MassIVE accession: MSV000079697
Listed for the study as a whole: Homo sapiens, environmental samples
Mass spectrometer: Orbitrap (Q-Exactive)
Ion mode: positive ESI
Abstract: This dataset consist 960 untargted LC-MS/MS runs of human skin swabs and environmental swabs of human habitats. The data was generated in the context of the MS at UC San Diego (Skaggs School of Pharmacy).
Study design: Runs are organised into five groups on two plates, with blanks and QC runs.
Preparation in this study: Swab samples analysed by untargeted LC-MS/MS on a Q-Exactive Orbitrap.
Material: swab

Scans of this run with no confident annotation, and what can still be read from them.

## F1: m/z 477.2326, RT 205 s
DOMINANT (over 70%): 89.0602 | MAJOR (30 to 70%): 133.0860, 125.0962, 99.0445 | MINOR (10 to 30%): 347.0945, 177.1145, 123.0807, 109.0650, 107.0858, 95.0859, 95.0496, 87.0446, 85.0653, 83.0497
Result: Low-mass fragments fit 133.0860 C6H13O3+, 125.0962 C8H13O+, 123.0807 C8H11O+, 107.0858 C8H11+, 99.0445 C5H7O2+, 89.0602 C4H9O2+, 87.0446 C4H7O2+, 83.0497 C5H7O+. Possible markers: 133.0860 (polyethylene glycol unit), 89.0602 (polyethylene glycol unit). Ranked ion formulas (unconfirmed): C22H37O11+ (83% of fragment height). Top candidate: [M+H]+ of C22H36O11.

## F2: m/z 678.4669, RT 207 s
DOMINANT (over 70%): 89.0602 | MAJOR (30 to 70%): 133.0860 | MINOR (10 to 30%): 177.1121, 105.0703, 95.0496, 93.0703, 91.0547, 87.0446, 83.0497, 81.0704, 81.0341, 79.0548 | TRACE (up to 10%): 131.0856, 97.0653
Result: Tentative composition C31H68NO14+. A better scan would help confirm this. (p = 0.59)

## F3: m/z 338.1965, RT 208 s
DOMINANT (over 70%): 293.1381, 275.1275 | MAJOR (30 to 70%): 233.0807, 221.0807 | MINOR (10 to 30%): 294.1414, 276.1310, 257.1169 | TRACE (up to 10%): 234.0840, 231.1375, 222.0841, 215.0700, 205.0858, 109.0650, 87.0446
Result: Neutral losses: C2H7N to 293.1381. Likely formula C18H24O5 ([M+NH4]+, ion C18H28NO5+). (p = 0.84)

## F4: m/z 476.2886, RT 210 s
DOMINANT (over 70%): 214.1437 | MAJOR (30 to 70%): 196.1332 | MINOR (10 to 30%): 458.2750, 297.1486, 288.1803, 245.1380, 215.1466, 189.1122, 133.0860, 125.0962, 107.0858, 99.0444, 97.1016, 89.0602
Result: Low-mass fragments fit 133.0860 C6H13O3+, 125.0962 C8H13O+, 107.0858 C8H11+, 99.0444 C5H7O2+, 97.1016 C7H13+, 89.0602 C4H9O2+. Possible markers: 89.0602 (polyethylene glycol unit).

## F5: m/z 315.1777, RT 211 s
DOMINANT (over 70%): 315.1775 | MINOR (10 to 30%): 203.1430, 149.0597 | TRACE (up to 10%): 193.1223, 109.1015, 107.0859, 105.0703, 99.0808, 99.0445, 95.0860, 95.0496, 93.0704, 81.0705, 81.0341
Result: [M+Na]+ of C14H28O6; a weak lead is Octyl beta-D-glucopyranoside, CCCCCCCCOC1OC(CO)C(O)C(O)C1O or something close to it. Another ion of the same compound would help confirm this. (p = 0.58)

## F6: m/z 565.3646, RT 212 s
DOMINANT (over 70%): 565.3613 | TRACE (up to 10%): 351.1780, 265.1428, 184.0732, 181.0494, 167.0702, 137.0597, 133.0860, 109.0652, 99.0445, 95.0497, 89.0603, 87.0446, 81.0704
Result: Low-mass fragments fit 133.0860 C6H13O3+, 109.0652 C7H9O+, 99.0445 C5H7O2+, 95.0497 C6H7O+, 89.0603 C4H9O2+, 87.0446 C4H7O2+, 81.0704 C6H9+. Possible markers: 133.0860 (polyethylene glycol unit), 89.0603 (polyethylene glycol unit).

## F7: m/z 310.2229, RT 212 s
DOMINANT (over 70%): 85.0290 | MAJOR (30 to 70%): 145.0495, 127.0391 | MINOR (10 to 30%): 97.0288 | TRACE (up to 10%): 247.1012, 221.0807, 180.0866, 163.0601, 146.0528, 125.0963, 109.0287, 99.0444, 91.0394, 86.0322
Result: Peaks explained: 145.0495 C6H9O4+, 127.0391 C6H7O3+, 109.0287 C6H5O2+, 97.0288 C5H5O2+, 91.0394 C3H7O3+, 85.0290 C4H5O2+. [M+NH4]+ of C14H28O6; a weak lead is Octyl beta-D-glucopyranoside, CCCCCCCCOC1OC(CO)C(O)C(O)C1O or something close to it. (p = 0.62)

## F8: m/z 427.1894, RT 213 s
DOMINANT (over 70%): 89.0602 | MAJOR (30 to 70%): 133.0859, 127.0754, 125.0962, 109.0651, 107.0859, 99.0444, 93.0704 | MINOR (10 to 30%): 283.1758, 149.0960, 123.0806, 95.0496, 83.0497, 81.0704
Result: Low-mass fragments fit 133.0859 C6H13O3+, 127.0754 C7H11O2+, 125.0962 C8H13O+, 109.0651 C7H9O+, 107.0859 C8H11+, 99.0444 C5H7O2+, 93.0704 C7H9+, 89.0602 C4H9O2+. Possible markers: 133.0859 (polyethylene glycol unit), 89.0602 (polyethylene glycol unit). Ranked ion formulas (unconfirmed): C21H32O7P+ (96% of fragment height); C20H31N2O6S+ (95% of fragment height).

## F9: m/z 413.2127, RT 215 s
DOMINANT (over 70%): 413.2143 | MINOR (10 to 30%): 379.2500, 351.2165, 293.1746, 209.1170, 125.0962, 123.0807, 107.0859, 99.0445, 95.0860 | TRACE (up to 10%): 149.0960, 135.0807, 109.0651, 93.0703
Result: Likely formula C19H34O8 ([M+Na]+, ion C19H34NaO8+). Another ion of the same compound would help confirm this. (p = 0.79)

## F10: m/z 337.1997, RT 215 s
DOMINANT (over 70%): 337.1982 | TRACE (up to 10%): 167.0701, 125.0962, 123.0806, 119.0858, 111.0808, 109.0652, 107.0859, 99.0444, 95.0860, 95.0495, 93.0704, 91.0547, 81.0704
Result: Low-mass fragments fit 125.0962 C8H13O+, 123.0806 C8H11O+, 109.0652 C7H9O+, 107.0859 C8H11+, 99.0444 C5H7O2+, 95.0860 C7H11+, 91.0547 C7H7+, 81.0704 C6H9+. Possible markers: 91.0547 (benzyl or tropylium). Ranked ion formulas (unconfirmed): C19H29O5+ (96% of fragment height).

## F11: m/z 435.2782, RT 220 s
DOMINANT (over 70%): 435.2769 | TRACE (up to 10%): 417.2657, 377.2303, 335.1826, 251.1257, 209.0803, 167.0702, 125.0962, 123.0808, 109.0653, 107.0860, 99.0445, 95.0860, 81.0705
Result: Low-mass fragments fit 125.0962 C8H13O+, 123.0808 C8H11O+, 109.0653 C7H9O+, 107.0860 C8H11+, 99.0445 C5H7O2+, 95.0860 C7H11+, 81.0705 C6H9+.

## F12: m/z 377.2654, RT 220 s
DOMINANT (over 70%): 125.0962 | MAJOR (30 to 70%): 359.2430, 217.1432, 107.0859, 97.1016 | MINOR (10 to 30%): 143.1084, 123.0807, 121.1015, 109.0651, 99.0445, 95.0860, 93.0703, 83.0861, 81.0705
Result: Low-mass fragments fit 125.0962 C8H13O+, 121.1015 C9H13+, 107.0859 C8H11+, 99.0445 C5H7O2+, 97.1016 C7H13+, 95.0860 C7H11+, 83.0861 C6H11+, 81.0705 C6H9+.

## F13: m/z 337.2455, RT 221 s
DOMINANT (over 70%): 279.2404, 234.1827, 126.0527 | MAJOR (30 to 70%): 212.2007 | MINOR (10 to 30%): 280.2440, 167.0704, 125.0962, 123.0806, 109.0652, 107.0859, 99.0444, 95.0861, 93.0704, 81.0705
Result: Low-mass fragments fit 125.0962 C8H13O+, 123.0806 C8H11O+, 109.0652 C7H9O+, 107.0859 C8H11+, 99.0444 C5H7O2+, 95.0861 C7H11+, 93.0704 C7H9+, 81.0705 C6H9+.

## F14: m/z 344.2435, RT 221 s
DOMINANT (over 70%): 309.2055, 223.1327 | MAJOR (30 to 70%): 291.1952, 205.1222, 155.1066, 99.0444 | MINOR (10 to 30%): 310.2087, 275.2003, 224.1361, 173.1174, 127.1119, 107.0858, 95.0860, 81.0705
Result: Likely formula C18H30O5 ([M+NH4]+, ion C18H34NO5+). (p = 0.89)

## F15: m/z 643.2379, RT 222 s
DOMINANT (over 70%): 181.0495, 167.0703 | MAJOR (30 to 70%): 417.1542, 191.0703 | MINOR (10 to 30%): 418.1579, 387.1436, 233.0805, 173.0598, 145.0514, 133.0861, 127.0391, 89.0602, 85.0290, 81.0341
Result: Peaks explained: 417.1542 C22H25O8+, 191.0703 C11H11O3+, 181.0495 C9H9O4+, 173.0598 C11H9O2+, 167.0703 C9H11O3+, 85.0290 C4H5O2+. Likely formula C33H38O13 ([M+H]+, ion C33H39O13+). Likely class: Furanoid lignans. (p = 0.88)

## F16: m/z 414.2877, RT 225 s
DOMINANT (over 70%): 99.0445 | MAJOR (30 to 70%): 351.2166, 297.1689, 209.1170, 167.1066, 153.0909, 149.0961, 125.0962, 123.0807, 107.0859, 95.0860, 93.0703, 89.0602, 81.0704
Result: Low-mass fragments fit 125.0962 C8H13O+, 123.0807 C8H11O+, 107.0859 C8H11+, 99.0445 C5H7O2+, 95.0860 C7H11+, 93.0703 C7H9+, 89.0602 C4H9O2+, 81.0704 C6H9+. Possible markers: 89.0602 (polyethylene glycol unit).

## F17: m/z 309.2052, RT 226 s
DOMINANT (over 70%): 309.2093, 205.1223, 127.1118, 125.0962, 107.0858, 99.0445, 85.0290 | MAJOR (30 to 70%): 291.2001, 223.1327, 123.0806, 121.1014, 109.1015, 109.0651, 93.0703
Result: Low-mass fragments fit 127.1118 C8H15O+, 125.0962 C8H13O+, 123.0806 C8H11O+, 109.1015 C8H13+, 107.0858 C8H11+, 99.0445 C5H7O2+, 93.0703 C7H9+, 85.0290 C4H5O2+. Ranked ion formulas (unconfirmed): C18H29O4+ (95% of fragment height). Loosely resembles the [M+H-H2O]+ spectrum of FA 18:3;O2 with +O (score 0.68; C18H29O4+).

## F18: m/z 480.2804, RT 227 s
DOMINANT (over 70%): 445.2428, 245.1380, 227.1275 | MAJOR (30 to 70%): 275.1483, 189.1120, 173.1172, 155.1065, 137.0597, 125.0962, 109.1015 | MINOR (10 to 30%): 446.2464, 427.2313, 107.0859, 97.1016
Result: Neutral losses: H2O + NH3 to 445.2428. Assigned ions: 445.2428 C22H37O9+, 245.1380 C12H21O5+, 227.1275 C12H19O4+, 137.0597 C8H9O2+. Tentative composition C22H42NO10+.

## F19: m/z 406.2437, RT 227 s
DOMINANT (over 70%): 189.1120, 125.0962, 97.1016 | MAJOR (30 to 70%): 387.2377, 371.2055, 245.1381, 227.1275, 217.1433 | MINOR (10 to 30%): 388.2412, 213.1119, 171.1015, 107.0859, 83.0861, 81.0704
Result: Likely formula C19H32O8 ([M+NH4]+, ion C19H36NO8+). A better scan would help confirm this. (p = 0.84)

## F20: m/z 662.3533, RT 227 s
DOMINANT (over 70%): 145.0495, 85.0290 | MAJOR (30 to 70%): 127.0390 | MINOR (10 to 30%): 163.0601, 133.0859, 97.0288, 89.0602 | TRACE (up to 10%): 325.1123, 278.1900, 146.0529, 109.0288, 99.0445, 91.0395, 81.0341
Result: Low-mass fragments fit 133.0859 C6H13O3+, 127.0390 C6H7O3+, 109.0288 C6H5O2+, 97.0288 C5H5O2+, 91.0395 C3H7O3+, 89.0602 C4H9O2+, 85.0290 C4H5O2+, 81.0341 C5H5O+. Possible markers: 133.0859 (polyethylene glycol unit), 89.0602 (polyethylene glycol unit). Ranked ion formulas (unconfirmed): C35H52NO11+ (94% of fragment height). Top candidate: [M+NH4]+ of C35H48O11.

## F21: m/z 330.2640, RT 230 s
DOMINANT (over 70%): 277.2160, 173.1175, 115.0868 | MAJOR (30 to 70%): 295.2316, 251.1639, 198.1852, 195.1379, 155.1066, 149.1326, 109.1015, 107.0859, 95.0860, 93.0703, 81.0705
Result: Ion formula C18H36NO4+; adduct and structure open. (p = 0.99)

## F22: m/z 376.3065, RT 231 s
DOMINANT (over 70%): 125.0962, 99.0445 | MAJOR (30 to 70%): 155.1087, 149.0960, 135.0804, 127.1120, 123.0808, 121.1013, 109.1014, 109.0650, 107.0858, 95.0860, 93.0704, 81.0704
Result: Low-mass fragments fit 125.0962 C8H13O+, 123.0808 C8H11O+, 109.0650 C7H9O+, 107.0858 C8H11+, 99.0445 C5H7O2+, 95.0860 C7H11+, 93.0704 C7H9+, 81.0704 C6H9+. Ranked ion formulas (unconfirmed): C20H42NO5+ (91% of fragment height). Top candidate: [M+NH4]+ of C20H38O5.

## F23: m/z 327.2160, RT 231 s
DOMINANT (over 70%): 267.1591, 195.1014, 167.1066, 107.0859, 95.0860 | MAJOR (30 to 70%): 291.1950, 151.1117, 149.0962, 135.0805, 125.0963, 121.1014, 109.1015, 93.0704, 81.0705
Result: Neutral losses: 2 H2O to 291.1950. Main product ions: 267.1591 C15H23O4+, 195.1014 C11H15O3+, 167.1066 C10H15O2+, 107.0859 C8H11+. Tentative composition C18H31O5+. (p = 0.59)

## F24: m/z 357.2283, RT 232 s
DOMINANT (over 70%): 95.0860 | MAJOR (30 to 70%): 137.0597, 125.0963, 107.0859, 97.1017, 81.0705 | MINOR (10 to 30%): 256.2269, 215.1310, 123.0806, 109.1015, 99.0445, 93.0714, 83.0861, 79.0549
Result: Likely formula C19H32O6 ([M+H]+, ion C19H33O6+). (p = 0.82)

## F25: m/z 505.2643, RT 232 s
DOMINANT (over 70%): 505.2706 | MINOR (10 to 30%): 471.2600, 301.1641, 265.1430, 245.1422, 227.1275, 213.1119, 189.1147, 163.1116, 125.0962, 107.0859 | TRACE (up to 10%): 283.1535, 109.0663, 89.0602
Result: Low-mass fragments fit 125.0962 C8H13O+, 107.0859 C8H11+, 89.0602 C4H9O2+. Possible markers: 89.0602 (polyethylene glycol unit).

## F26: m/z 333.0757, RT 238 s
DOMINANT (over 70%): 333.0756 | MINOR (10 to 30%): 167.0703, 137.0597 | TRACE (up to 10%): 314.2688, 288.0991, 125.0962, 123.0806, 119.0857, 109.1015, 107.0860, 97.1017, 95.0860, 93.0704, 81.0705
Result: Tentative composition C20H13O5+. The call may need more than this one scan.

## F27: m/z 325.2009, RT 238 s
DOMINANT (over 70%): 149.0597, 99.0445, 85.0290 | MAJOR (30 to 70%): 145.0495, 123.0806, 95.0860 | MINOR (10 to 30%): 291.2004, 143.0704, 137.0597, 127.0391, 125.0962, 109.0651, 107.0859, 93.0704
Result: Likely formula C18H28O5 ([M+H]+, ion C18H29O5+). (p = 0.85).
Structure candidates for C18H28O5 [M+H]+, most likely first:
0.09 Hymeglusin, CC(=CC(=O)O)C=C(C)CC(C)CCCCC1OC(=O)C1CO
0.05 CC12CC3OCCCC3OC1CC1OC3CCCOC3CC1O2
0.86 other

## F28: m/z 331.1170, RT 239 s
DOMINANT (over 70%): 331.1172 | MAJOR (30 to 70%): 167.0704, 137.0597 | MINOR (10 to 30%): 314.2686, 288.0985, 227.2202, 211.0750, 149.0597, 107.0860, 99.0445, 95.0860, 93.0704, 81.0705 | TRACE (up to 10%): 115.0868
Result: Fragments: 167.0704 C9H11O3+, 149.0597 C9H9O2+, 137.0597 C8H9O2+. Likely formula C18H18O6 ([M+H]+, ion C18H19O6+). (p = 0.78)

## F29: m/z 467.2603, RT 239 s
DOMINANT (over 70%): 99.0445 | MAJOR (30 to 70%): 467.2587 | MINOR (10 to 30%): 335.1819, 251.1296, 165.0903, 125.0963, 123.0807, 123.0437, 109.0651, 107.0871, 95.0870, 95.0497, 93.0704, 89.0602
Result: Low-mass fragments fit 125.0963 C8H13O+, 123.0807 C8H11O+, 109.0651 C7H9O+, 99.0445 C5H7O2+, 95.0497 C6H7O+, 93.0704 C7H9+, 89.0602 C4H9O2+. Possible markers: 89.0602 (polyethylene glycol unit).
